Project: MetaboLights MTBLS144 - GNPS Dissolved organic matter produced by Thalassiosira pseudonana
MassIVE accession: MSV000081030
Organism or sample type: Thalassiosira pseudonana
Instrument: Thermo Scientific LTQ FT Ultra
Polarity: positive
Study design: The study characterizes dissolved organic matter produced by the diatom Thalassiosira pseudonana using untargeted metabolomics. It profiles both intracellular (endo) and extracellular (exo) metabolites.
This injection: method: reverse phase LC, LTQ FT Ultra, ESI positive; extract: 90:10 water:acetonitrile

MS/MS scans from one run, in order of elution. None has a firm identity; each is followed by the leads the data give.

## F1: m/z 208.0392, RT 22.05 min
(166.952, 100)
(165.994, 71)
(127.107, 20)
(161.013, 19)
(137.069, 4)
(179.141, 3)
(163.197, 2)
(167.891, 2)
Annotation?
Likely inorganic or metal-containing ion. This scan alone may not settle the call. (p = 0.76)

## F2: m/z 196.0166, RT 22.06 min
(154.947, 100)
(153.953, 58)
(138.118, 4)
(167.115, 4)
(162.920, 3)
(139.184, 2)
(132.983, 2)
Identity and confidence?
Likely inorganic or metal-containing ion. (p = 0.80)

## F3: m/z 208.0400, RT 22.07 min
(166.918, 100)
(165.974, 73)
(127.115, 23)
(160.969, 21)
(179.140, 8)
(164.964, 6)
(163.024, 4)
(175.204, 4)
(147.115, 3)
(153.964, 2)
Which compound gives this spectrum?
Likely inorganic or metal-containing ion. This scan alone may not settle the call. (p = 0.78)

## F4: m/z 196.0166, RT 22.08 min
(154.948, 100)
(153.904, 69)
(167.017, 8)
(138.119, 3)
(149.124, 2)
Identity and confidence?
Likely inorganic or metal-containing ion. This scan alone may not settle the call. (p = 0.78)

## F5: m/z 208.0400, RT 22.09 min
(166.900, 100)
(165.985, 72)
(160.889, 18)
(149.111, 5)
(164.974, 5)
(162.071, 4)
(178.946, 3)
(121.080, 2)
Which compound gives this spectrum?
Likely inorganic or metal-containing ion. (p = 0.65)

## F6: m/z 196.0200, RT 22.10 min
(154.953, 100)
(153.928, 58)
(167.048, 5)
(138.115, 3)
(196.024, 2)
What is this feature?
Likely inorganic or metal-containing ion. This scan alone may not settle the call. (p = 0.78)

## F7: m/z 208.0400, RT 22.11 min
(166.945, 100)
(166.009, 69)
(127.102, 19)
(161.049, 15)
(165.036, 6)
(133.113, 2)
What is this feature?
Likely inorganic or metal-containing ion. This scan alone may not settle the call. (p = 0.78)

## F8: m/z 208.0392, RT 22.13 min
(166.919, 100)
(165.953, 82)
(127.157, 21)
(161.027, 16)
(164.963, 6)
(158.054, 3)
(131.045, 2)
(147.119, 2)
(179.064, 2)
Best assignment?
Likely inorganic or metal-containing ion. (p = 0.80)

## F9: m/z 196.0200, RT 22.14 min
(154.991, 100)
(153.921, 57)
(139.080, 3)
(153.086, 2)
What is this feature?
Likely inorganic or metal-containing ion. This scan alone may not settle the call. (p = 0.63)

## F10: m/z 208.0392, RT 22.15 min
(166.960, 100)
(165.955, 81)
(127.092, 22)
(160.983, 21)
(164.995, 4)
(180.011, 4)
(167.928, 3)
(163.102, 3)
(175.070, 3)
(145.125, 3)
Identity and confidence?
Likely inorganic or metal-containing ion. This scan alone may not settle the call. (p = 0.78)

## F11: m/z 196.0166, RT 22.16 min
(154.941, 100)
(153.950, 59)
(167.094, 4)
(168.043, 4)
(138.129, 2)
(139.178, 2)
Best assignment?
Likely inorganic or metal-containing ion. (p = 0.65)

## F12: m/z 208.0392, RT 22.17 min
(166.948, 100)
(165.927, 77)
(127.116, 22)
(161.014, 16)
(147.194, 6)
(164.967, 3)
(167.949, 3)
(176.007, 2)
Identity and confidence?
Likely inorganic or metal-containing ion. This scan alone may not settle the call. (p = 0.70)

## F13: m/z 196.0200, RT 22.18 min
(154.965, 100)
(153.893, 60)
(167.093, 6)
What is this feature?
Likely inorganic or metal-containing ion. (p = 0.65)

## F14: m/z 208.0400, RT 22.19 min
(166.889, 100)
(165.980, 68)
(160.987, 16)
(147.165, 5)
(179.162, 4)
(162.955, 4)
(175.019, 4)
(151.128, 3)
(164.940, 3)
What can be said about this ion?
Likely inorganic or metal-containing ion. This scan alone may not settle the call. (p = 0.78)

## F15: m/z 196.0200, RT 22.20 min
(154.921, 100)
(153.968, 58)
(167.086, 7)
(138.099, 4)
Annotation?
Likely inorganic or metal-containing ion. This scan alone may not settle the call. (p = 0.78)
